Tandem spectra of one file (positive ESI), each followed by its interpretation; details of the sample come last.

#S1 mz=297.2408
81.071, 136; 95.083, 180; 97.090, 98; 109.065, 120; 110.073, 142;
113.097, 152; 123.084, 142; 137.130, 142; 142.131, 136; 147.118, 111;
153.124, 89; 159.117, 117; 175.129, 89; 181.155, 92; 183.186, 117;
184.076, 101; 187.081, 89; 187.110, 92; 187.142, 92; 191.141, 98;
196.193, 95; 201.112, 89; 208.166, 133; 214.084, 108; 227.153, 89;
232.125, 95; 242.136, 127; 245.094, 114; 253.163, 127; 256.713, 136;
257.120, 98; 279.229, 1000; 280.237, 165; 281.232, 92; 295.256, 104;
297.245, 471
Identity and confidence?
Precursor loses H2O to 279.229. Fragment formulas: 279.229 C18H31O2+, 81.071 C6H9+. The ion is C18H33O3+. tR 5.2 min.

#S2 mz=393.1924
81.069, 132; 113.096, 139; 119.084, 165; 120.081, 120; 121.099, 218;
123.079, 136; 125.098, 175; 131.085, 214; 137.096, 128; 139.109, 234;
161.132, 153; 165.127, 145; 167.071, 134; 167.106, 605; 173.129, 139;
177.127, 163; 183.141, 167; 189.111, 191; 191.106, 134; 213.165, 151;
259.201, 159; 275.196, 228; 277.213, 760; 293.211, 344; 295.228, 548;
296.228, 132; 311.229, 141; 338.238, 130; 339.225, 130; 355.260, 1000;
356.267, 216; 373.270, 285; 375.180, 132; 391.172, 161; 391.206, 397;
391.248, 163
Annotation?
Precursor loses H2O to 375.180. Fragments with one fitting formula: 161.132 C12H17+, 131.085 C10H11+, 120.081 C8H10N+, 81.069 C6H9+. tR 4.4 min.

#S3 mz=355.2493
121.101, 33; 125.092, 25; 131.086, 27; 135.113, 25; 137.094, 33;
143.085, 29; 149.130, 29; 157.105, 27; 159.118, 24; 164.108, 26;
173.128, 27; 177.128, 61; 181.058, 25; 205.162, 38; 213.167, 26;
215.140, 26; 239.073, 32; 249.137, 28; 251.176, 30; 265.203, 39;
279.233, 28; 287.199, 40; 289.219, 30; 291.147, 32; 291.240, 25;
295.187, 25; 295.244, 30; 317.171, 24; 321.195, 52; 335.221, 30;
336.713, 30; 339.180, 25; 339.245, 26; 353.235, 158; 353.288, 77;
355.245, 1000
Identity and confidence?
Fragments with one fitting formula: 164.108 C10H14NO+, 143.085 C11H11+, 131.086 C10H11+, 121.101 C9H13+. tR 5.0 min.

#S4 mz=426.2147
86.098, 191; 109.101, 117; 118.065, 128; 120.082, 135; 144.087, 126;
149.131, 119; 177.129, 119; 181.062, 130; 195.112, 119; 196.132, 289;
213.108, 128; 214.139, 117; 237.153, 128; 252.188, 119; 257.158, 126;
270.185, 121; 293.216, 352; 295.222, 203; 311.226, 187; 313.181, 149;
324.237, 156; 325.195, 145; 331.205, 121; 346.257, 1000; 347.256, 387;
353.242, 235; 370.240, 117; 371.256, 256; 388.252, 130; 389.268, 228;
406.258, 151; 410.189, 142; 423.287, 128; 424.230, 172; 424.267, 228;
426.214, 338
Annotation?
Precursor loses SO3 to 346.257. Fragments with one fitting formula: 120.082 C8H10N+, 118.065 C8H8N+, 109.101 C8H13+. tR 4.4 min.

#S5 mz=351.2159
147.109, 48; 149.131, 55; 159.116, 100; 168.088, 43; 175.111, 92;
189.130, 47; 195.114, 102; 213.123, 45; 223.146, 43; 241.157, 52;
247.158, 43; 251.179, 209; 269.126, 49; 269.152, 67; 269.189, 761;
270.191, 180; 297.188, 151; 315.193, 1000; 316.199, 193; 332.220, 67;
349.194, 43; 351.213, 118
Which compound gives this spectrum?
Precursor loses 2 H2O to 315.193. Main product ions: 315.193 C20H27O3+, 269.189 C19H25O+, 269.152 C18H21O2+, 251.179 C19H23+, 175.111 C12H15O+, 159.116 C12H15+. Ion C20H31O5+, likely [M+H]+ of C20H30O5; structure open. Estimated probability 0.83. tR 5.1 min.

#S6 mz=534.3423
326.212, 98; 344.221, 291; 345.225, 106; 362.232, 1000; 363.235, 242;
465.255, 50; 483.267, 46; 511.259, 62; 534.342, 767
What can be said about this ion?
Tentative formulas, best first: C30H48NO7+ 0.35. tR 5.0 min.

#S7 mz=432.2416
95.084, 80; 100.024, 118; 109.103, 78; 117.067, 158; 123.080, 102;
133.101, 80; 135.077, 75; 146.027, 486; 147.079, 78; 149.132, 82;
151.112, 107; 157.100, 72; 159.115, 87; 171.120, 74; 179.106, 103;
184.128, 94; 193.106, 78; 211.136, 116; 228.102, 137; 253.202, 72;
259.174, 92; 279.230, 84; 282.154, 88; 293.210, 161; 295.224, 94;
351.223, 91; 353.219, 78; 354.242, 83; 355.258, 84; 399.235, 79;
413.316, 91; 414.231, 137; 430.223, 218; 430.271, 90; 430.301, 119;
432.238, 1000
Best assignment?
Precursor loses H2O to 414.231. Fragments with one fitting formula: 151.112 C10H15O+, 149.132 C11H17+, 133.101 C10H13+. tR 4.9 min.

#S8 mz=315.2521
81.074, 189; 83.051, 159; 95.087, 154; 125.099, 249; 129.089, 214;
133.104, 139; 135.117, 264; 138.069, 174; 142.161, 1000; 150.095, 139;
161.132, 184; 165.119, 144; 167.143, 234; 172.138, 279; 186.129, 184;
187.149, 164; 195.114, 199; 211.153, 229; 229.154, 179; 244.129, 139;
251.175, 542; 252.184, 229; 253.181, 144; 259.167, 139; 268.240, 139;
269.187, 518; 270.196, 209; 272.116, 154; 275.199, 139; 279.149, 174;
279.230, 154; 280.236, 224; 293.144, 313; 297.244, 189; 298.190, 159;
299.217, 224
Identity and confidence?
Precursor loses 2 H2O to 279.230. Tentative composition C18H35O4+. Another ion of the same compound would help confirm this. Some main peaks are unassigned, so the spectrum may be mixed. tR 5.1 min.

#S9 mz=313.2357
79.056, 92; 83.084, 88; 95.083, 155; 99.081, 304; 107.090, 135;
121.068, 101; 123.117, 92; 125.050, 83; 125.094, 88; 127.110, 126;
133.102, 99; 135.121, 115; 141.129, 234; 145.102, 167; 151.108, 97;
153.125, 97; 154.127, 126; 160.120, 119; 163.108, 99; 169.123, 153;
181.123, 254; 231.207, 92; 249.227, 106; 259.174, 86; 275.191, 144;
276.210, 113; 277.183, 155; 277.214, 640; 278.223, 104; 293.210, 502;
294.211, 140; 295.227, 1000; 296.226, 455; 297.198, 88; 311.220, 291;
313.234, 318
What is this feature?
Precursor loses H2O to 295.227, 2 H2O to 277.214. Ion C18H33O4+, likely [M+H]+ of C18H32O4; structure open. tR 4.7 min.

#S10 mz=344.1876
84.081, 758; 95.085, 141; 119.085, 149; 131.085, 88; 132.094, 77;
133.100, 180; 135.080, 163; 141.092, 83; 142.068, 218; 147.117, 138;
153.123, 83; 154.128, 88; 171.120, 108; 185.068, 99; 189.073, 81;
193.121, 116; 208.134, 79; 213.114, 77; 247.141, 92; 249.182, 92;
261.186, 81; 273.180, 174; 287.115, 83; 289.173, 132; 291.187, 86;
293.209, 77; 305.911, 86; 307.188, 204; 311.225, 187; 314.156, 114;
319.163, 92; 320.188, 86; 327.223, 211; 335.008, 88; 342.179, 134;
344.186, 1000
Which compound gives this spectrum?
Fragments with one fitting formula: 147.117 C11H15+, 131.085 C10H11+, 119.085 C9H11+, 95.085 C7H11+, 84.081 C5H10N+. Often a marker: 84.081 (lysine or pipecolate immonium); isomers are possible. Tentative formulas, best first: C17H30NO4S+ 0.13. tR 4.5 min.

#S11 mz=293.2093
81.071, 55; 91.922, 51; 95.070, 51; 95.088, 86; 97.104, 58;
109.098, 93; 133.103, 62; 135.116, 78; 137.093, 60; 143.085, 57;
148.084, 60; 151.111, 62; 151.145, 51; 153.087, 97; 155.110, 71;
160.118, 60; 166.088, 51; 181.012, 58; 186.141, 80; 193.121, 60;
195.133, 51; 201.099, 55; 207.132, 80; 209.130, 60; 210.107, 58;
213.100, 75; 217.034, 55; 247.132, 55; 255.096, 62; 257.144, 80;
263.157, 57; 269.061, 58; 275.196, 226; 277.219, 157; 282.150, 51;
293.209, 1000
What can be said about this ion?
The ion is C18H29O3+. A better scan would help confirm this. tR 4.6 min.

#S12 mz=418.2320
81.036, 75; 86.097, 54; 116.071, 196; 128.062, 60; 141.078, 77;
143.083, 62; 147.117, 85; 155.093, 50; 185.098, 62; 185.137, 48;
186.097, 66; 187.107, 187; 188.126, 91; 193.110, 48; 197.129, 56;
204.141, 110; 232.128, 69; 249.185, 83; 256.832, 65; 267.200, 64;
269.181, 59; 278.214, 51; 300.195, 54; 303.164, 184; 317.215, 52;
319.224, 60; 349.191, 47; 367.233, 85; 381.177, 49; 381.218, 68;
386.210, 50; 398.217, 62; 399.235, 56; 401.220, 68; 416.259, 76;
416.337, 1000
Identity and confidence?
Fragments with one fitting formula: 147.117 C11H15+, 116.071 C5H10NO2+, 86.097 C5H12N+. tR 4.3 min.

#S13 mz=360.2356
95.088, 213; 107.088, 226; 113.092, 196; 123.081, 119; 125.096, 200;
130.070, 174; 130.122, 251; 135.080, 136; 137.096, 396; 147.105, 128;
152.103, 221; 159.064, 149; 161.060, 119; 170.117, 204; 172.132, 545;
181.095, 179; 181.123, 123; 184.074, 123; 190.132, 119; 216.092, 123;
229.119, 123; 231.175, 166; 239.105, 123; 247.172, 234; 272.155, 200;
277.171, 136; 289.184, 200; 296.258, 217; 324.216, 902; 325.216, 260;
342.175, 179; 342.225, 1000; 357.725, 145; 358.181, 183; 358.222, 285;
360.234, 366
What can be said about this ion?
Precursor loses H2O to 342.225, 2 H2O to 324.216. Fragments with one fitting formula: 123.081 C8H11O+. Tentative formulas, best first: C18H34NO6+ 0.89. If right, neutral C18H33NO6, [M+H]+. tR 4.4 min.

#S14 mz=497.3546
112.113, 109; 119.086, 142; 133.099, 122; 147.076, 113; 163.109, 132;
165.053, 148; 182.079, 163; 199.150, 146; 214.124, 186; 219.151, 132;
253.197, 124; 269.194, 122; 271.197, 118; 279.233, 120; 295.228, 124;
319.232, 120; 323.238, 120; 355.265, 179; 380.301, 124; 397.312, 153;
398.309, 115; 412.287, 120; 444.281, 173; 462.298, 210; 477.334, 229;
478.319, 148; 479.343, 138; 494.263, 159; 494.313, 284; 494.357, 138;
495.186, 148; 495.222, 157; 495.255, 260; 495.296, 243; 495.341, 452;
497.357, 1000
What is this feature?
Precursor loses H2O to 479.343. Fragments with one fitting formula: 119.086 C9H11+. tR 4.9 min.

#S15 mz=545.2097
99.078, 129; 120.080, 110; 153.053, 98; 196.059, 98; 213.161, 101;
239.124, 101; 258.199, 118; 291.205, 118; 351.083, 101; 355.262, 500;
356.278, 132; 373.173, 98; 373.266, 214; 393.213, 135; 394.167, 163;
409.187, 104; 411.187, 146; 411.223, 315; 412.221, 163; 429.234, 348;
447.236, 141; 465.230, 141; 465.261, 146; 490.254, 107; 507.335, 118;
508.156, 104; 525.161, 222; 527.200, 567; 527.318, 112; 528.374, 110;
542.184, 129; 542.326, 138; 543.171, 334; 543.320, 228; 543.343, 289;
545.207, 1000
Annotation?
Precursor loses H2O to 527.200, H3PO4 to 447.236. Fragments with one fitting formula: 120.080 C8H10N+. Often a marker: 120.080 (phenylalanine immonium); isomers are possible. tR 4.7 min.

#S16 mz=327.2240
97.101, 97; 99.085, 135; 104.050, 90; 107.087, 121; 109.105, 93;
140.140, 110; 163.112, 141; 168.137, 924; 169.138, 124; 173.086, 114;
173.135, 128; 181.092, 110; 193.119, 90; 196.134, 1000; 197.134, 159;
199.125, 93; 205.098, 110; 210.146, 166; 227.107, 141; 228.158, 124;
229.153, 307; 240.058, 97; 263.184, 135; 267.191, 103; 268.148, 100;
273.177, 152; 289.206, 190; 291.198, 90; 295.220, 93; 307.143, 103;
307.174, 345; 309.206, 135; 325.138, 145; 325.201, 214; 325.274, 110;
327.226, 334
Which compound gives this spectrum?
Tentative composition C17H31N2O4+. A better scan would help confirm this. tR 4.8 min.

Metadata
Source: Mus musculus
Acquired on: maXis
Preparation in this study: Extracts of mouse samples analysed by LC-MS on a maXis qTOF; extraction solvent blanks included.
Dataset: Steatohepatitis progresses to cancer via immunosuppression of HCC
Repository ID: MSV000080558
